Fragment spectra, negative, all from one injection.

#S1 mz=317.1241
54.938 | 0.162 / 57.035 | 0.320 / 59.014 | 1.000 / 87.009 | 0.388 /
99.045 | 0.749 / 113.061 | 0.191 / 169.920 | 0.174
Tentative composition C14H21O8-. The spectrum may be mixed. Retention 851 s. Energy setting: 30.

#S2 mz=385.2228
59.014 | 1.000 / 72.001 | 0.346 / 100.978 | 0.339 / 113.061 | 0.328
Tentative composition C20H33O7-. A better scan would help confirm this. The spectrum may be mixed. Retention 851 s. Energy setting: 30.

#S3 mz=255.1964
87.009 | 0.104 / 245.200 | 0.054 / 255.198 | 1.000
Composition C15H27O3-; not identified further. A better scan would help confirm this. The spectrum may be mixed. Retention 851 s. Energy setting: 30.

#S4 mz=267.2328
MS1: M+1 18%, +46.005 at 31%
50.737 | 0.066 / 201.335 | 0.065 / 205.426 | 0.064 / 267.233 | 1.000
Tentative composition C17H31O2-. May be an in-source fragment. Retention 851 s. Energy setting: 30.

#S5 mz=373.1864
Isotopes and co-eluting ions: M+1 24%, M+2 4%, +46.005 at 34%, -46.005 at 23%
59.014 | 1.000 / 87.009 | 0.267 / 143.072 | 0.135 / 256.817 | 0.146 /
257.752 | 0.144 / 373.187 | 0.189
Tentative composition C18H29O8-. Retention 851 s. Energy setting: 30.

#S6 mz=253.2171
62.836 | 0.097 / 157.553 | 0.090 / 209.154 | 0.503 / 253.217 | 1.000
Ion C16H29O2-, likely [M-H]- of C16H30O2; structure open. A better scan would help confirm this. The spectrum may be mixed. Retention 852 s. Energy setting: 30.

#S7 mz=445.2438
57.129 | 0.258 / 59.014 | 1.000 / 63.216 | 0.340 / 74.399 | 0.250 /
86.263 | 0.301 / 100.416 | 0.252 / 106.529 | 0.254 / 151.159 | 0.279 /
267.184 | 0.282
Composition C22H37O9-; not identified further. A better scan would help confirm this. Some main peaks are unassigned, so the spectrum may be mixed. The spectrum may be mixed. Retention 852 s. Energy setting: 30.

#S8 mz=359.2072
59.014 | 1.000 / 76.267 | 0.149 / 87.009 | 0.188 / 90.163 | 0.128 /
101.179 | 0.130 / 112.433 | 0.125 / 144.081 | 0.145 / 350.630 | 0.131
Composition C18H31O7-; not identified further. A better scan would help confirm this. The spectrum may be mixed. Retention 852 s. Energy setting: 30.

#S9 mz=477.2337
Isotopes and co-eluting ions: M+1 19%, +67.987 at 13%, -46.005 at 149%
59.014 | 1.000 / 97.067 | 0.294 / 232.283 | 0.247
Composition C22H37O11-; not identified further. Retention 852 s. Energy setting: 30.

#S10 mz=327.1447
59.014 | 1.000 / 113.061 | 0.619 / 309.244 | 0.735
Assigned ions: 113.061 C6H9O2-, 59.014 C2H3O2-. Tentative composition C16H23O7-. The spectrum may be mixed. Retention 852 s. Energy setting: 30.

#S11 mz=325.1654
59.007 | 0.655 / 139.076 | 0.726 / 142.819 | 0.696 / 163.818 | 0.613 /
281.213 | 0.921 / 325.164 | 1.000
Tentative composition C17H25O6-. A better scan would help confirm this. The spectrum may be mixed. Retention 852 s. Energy setting: 30.

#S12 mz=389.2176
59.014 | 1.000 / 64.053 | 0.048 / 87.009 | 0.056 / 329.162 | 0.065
Fragment formulas: 87.009 C3H3O3-, 59.014 C2H3O2-. Tentative composition C19H33O8-. The spectrum may be mixed. Retention 852 s. Energy setting: 30.

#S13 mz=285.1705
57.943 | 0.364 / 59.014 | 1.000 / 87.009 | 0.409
Tentative composition C15H25O5-. The spectrum may be mixed. Retention 852 s. Energy setting: 30.

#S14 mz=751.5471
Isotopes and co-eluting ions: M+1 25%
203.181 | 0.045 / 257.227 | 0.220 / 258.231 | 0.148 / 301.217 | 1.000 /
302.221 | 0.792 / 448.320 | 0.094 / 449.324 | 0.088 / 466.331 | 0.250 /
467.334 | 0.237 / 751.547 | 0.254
[M-H]- of PE O-38:5, C43H78NO7P. The selected precursor is its M+1 isotope peak. Retention 853 s. Energy setting: 30.

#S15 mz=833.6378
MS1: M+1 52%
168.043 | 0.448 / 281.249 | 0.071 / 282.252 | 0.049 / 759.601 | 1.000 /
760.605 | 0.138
Likely the lipid SM 38:1;O3 (C43H87N2O7P, [M+CH3COO]-). Retention 853 s. Energy setting: 30.

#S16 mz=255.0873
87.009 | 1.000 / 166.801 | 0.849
Tentative composition C12H15O6-. A better scan would help confirm this. The spectrum may be mixed. Retention 853 s. Energy setting: 30.

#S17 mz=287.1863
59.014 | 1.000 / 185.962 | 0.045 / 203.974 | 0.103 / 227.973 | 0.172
Tentative composition C15H27O5-. This ion alone may not settle the call. The spectrum may be mixed. Retention 854 s. Energy setting: 30.

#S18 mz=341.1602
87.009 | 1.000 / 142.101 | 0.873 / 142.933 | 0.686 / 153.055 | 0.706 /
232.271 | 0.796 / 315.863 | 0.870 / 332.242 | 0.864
Assigned ions: 153.055 C8H9O3-, 87.009 C3H3O3-. Tentative composition C17H25O7-. The spectrum may be mixed. Retention 854 s. Energy setting: 30.

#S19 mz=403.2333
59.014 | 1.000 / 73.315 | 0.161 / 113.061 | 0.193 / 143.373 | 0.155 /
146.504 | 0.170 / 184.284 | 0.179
Peaks explained: 113.061 C6H9O2-, 59.014 C2H3O2-. Composition C20H35O8-; not identified further. The spectrum may be mixed. Retention 854 s. Energy setting: 30.

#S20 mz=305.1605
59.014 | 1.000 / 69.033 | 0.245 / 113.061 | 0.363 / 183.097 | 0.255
Composition C14H25O7-; not identified further. A better scan would help confirm this. The spectrum may be mixed. Retention 854 s. Energy setting: 30.

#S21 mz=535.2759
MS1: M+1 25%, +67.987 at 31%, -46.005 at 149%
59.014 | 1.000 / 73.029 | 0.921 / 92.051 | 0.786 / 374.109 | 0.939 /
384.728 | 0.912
Tentative composition C25H43O12-. This ion alone may not settle the call. Some main peaks are unassigned, so the spectrum may be mixed. Retention 854 s. Energy setting: 30.

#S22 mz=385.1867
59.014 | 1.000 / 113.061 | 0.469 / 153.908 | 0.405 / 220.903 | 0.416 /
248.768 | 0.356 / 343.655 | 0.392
Tentative composition C19H29O8-. A better scan would help confirm this. The spectrum may be mixed. Retention 854 s. Energy setting: 30.

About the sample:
Sample origin: Caenorhabditis elegans
Instrument: Thermo Orbitrap ID-X Tribrid
This injection: time: day 1 adult; genotype: wild type; medium: NGM plates with OP50, 51 mM NaCl; material: whole worms (day 1 adults); method: negative mode lipidomics, C18; chromatography: Reversed phase; Thermo Accucore Vanquish C18+ UHPLC (100 x 2.1mm, 1.5um)
Project: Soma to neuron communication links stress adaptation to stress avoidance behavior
